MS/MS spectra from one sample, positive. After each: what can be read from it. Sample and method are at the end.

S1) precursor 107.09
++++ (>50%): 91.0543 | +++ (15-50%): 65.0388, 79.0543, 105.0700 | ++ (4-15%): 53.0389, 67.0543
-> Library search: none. No confident formula. Eluted at 17.3 min.

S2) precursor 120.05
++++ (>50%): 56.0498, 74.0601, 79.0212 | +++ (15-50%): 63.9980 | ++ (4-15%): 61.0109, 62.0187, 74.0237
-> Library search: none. No confident formula. Low-mass fragments fit 56.0498 C3H6N+. Eluted at 17.3 min.

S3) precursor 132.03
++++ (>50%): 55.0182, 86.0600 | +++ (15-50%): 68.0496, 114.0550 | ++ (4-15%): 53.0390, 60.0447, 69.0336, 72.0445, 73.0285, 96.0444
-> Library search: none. No confident formula. Low-mass fragments fit 73.0285 C3H5O2+, 72.0445 C3H6NO+, 69.0336 C4H5O+, 55.0182 C3H3O+, 53.0390 C4H5+. Eluted at 17.3 min.

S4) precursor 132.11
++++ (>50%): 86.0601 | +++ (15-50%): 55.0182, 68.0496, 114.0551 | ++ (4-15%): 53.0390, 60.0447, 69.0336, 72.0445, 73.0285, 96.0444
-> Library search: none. No confident formula. Eluted at 17.3 min.

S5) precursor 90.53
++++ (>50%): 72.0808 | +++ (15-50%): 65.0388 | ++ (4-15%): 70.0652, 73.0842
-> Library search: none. No confident formula. Eluted at 17.3 min.

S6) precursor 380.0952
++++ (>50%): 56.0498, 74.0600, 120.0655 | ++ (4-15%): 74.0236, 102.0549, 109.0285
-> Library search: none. No confident formula. Low-mass fragments fit 120.0655 C4H10NO3+, 109.0285 C6H5O2+, 102.0549 C4H8NO2+, 74.0600 C3H8NO+, 56.0498 C3H6N+. Eluted at 17.2 min.

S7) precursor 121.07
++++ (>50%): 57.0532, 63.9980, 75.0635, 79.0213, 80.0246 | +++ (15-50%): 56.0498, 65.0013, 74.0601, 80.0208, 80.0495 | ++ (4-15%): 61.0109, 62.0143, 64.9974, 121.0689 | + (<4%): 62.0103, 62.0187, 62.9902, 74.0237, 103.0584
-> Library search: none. No confident formula. Eluted at 17.3 min.

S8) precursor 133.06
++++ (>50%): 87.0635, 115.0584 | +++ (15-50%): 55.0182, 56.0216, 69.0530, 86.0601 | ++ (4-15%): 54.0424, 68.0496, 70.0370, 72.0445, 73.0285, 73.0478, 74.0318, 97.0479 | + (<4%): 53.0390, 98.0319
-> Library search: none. No confident formula. Low-mass fragments fit 86.0601 C4H8NO+, 73.0285 C3H5O2+, 68.0496 C4H6N+, 55.0182 C3H3O+. Eluted at 17.3 min.

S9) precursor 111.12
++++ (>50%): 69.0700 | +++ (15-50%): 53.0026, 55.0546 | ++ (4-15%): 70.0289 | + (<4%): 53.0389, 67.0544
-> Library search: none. No confident formula. Eluted at 17.3 min.

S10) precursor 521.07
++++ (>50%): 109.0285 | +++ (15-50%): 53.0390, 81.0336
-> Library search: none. No confident formula. Low-mass fragments fit 109.0285 C6H5O2+, 81.0336 C5H5O+, 53.0390 C4H5+. Eluted at 17.2 min.

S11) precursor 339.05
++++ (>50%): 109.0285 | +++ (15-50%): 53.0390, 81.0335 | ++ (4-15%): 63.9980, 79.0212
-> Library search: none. No confident formula. Low-mass fragments fit 109.0285 C6H5O2+, 81.0335 C5H5O+, 53.0390 C4H5+. Eluted at 17.2 min.

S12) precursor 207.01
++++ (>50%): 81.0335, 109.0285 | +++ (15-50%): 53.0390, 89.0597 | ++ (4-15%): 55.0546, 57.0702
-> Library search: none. No confident formula. Low-mass fragments fit 109.0285 C6H5O2+, 81.0335 C5H5O+, 53.0390 C4H5+. Eluted at 17.2 min.

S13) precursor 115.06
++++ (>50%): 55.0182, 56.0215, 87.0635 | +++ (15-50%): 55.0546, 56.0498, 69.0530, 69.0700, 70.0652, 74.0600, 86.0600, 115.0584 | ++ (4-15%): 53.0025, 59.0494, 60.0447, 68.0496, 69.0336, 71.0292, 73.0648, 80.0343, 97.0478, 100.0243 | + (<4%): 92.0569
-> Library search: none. No confident formula. Eluted at 17.2 min.

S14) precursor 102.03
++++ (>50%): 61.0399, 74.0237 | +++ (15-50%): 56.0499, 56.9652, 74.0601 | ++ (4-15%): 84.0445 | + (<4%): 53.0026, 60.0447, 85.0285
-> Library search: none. No confident formula. Low-mass fragments fit 74.0237 C2H4NO2+. Eluted at 17.2 min.

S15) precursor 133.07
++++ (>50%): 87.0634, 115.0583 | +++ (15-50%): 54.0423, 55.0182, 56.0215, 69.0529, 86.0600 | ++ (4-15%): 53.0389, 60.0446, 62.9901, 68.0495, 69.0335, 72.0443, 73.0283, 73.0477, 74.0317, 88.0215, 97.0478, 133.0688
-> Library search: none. No confident formula. Eluted at 17.2 min.

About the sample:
Instrument: Q Exactive
Material: metabolite standard mixture 3 (sugars, organic acids, phosphates, nucleotides)
Method: MS/MS fragmentation, positive mode
Run type: standard
Title: Glasgow Polyomics Metabolite Standards (mainly amino acid, sugar, nucleotide, and TCA cycle metabolism) measured with pHILIC and HILIC gradients
